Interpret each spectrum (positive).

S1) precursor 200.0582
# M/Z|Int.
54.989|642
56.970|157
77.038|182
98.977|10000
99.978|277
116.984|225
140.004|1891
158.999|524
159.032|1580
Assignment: Likely calcium adduct ion: CaC7H14NO3+. (p = 0.58). Retention 67 s.

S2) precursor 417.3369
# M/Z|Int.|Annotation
81.075|247|
95.087|223|
97.063|297|
116.965|275|
133.100|429|
143.086|281|C11H11+
145.098|363|
147.024|190|
147.121|190|
157.097|319|
159.117|222|C12H15+
161.135|497|
177.128|573|C12H17O+
195.039|425|
269.190|225|
271.201|322|
299.167|203|
303.266|204|
381.314|2183|C27H41O+ (loss of 2 H2O)
399.325|2629|C27H43O2+ (loss of H2O)
400.258|235|
417.335|10000|precursor
Assignment: Ion formula C27H45O3+; adduct and structure open. This scan alone may not settle the call. (p = 0.90). Retention 75 s.
Possible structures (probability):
CC(C)C(O)CCC(C)C1CC(=O)C2=C3CCC4CC(O)CCC4(C)C3CCC21C as [M+H]+ (0.07)
3beta,7beta-Dihydroxy-5beta-cholestan-26-oic acid, CC(CCCC(C)C1CCC2C3C(O)CC4CC(O)CCC4(C)C3CCC12C)C(=O)O as [M+H-H2O]+ (0.03)
DHCEO, CC(C)CCCC(C)C1CCC2C3=CC(=O)C4(O)CC(O)CCC4(C)C3CCC21C as [M+H]+ (0.03)
something else (0.87)

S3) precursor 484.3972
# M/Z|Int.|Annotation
89.066|550|
109.103|406|
137.131|1365|
161.134|740|C12H17+
195.041|1085|
225.160|875|
291.228|331|
292.171|1328|
365.148|742|
385.340|572|
389.338|2300|
403.359|8584|C27H47O2+ (loss of CH7NO3)
413.325|1185|C24H45O5+ (loss of C4H9N)
413.346|4937|
431.151|1614|
431.354|10000|C28H47O3+ (loss of 2 H2O + NH3)
449.316|1235|
449.363|6704|C28H49O4+ (loss of H2O + NH3)
449.407|823|
467.358|2939|
467.378|1230|
467.402|1680|
Assignment: Ion formula probably C28H54NO5+. Another ion of the same compound would help confirm this. (p = 0.55). Retention 66 s.

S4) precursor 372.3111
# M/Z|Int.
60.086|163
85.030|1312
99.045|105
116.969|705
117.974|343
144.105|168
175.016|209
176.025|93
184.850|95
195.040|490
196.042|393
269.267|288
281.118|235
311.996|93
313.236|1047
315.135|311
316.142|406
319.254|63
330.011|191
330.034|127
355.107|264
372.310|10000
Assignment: Ion formula C21H42NO4+; adduct and structure open. Retention 61 s.

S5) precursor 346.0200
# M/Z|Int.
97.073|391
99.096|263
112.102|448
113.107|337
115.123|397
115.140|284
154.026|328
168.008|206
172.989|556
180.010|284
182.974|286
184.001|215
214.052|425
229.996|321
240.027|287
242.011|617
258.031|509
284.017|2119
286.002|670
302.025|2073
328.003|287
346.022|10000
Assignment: Ion formula probably C10H13NNaO9S+. Retention 61 s.

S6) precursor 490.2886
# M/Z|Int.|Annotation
85.030|464|
86.096|144|
104.108|1292|C5H14NO+
106.854|320|
195.037|486|
195.051|108|
285.244|457|C17H33O3+
431.219|6187|C19H37NaO7P+ (loss of C3H9N)
490.294|10000|precursor
Assignment: A weak lead: LPC 14:0, C22H46NO7P, [M+Na]+. (p = 0.52). Retention 63 s.

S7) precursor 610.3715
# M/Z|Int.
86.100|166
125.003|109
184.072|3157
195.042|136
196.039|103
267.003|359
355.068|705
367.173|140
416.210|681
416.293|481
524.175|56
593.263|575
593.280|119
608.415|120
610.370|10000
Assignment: Ion formula probably C29H57NO10P+. Retention 69 s.

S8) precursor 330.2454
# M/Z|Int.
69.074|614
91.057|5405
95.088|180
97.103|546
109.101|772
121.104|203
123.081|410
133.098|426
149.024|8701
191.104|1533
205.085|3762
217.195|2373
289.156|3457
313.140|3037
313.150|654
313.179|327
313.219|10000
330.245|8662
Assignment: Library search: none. Formula: undetermined. Precursor loses NH3 to 313.219. Low-mass fragments fit 109.101 C8H13+. Retention 65 s.

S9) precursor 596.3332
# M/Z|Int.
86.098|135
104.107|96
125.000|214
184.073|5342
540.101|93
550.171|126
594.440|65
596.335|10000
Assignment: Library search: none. Formula candidates: C31H51NO8P+ 0.18. Retention 79 s.

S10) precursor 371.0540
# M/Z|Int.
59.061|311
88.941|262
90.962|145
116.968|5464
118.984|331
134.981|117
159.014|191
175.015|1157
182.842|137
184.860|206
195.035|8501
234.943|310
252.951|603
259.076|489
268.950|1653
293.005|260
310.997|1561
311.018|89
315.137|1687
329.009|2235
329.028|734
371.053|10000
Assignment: Reads as metal adduct ion. (p = 0.78). Retention 63 s.

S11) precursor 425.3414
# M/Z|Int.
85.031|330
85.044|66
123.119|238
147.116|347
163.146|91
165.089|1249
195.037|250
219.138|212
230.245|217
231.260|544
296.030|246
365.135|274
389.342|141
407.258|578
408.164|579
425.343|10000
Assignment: Ion formula probably C29H45O2+. Retention 71 s.

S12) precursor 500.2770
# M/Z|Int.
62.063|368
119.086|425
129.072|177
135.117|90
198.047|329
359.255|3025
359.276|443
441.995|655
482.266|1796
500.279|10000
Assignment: Ion formula probably C25H43NO7P+. This scan alone may not settle the call. Retention 66 s.

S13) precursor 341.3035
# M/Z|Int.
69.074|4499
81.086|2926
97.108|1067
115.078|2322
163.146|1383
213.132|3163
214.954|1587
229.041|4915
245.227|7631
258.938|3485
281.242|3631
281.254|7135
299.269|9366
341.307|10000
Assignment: Ion formula C21H41O3+; adduct and structure open. This scan alone may not settle the call. Retention 62 s.

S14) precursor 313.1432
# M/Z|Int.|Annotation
57.076|112|
91.056|6743|
118.085|637|
119.089|685|
121.026|244|
141.070|175|
149.024|10000|C8H5O3+
205.081|582|
212.060|108|
239.068|685|
295.222|254|
313.141|2456|precursor
Assignment: Likely Benzyl butyl phthalate, CCCCOC(=O)c1ccccc1C(=O)OCc1ccccc1 or a close isomer (C19H20O4, [M+H]+). Likely class: Benzene and substituted derivatives. This scan alone may not settle the call. (p = 0.80). Retention 65 s.
Possible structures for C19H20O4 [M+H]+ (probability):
Benzyl butyl phthalate, CCCCOC(=O)c1ccccc1C(=O)OCc1ccccc1 (0.80)
something else (0.20)

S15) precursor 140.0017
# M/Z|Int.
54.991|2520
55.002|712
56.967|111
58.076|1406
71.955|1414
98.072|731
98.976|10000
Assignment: Reads as inorganic or metal-containing ion. (p = 0.80). Retention 75 s.

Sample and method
Source: Homo sapiens
Method: QTOF positive mode
Material: plasma
Project: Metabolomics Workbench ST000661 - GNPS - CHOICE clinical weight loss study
Keywords: Metabolomics Workbench, ST000661, MS analysis
MassIVE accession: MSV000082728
